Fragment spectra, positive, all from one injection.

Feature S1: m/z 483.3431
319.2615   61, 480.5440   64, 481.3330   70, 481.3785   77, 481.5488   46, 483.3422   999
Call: Ion formula probably C29H48NaO4+. Another ion of the same compound would help confirm this. Eluted at 615 s.

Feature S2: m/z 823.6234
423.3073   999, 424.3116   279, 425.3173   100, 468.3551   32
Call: Ion formula probably C46H88NaO10+. Eluted at 644 s.

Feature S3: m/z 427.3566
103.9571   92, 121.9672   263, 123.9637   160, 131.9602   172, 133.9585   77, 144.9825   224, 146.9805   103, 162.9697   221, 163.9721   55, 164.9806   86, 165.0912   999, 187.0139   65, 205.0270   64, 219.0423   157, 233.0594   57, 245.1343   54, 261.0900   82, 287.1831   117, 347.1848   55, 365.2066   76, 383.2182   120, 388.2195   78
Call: Ion formula probably C29H47O2+. Much of the strong signal is not assigned to this ion. Eluted at 653 s.

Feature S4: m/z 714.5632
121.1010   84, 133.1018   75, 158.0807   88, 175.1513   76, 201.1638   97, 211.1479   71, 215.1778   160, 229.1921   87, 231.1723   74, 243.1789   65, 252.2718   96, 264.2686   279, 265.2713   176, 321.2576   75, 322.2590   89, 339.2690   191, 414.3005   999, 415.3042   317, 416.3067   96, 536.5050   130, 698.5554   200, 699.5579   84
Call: Fragments with one fitting formula: 121.1010 C9H13+. Eluted at 718 s.

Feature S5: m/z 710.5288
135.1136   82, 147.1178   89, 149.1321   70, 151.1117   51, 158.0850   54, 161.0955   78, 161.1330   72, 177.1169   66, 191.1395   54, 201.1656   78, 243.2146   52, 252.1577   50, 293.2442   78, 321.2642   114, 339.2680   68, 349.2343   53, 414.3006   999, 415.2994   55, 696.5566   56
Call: C44H72NO6+; most likely C44H71NO6 as [M+H]+. No structure assigned. This scan alone may not settle the call. Eluted at 718 s.
Chance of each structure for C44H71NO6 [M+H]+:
0.15 CCCCCC=CCC=CCCCCCCCC(=O)OC1CCC2(C)C(CCC3C2CC(=O)C2(C)C(C(C)CCC(=O)NCC(=O)O)CCC32)C1 (in silico)
0.85 something else
Peaks:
147.1178 C11H15+
149.1321 C11H17+
151.1117 C10H15O+
161.0955 C11H13O+
161.1330 C12H17+
252.1577 C14H22NO3+
321.2642 C17H37O5+
339.2680 C24H35O+
349.2343 C21H33O4+
414.3006 C26H40NO3+

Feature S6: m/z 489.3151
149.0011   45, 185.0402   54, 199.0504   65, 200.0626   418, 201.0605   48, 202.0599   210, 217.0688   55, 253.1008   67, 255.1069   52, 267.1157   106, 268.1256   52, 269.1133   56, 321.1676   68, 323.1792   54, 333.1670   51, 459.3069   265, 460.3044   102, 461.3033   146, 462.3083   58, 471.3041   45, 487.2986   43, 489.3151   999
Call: Mass differences fit H2O to 471.3041, CH2O to 459.3069. Eluted at 736 s.

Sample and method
Organism or sample type: Homo sapiens
Instrument: maXis
Study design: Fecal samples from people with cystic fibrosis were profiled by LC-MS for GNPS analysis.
Clinical group: cystic fibrosis
Material: feces
Dataset: CF Fecal study
MassIVE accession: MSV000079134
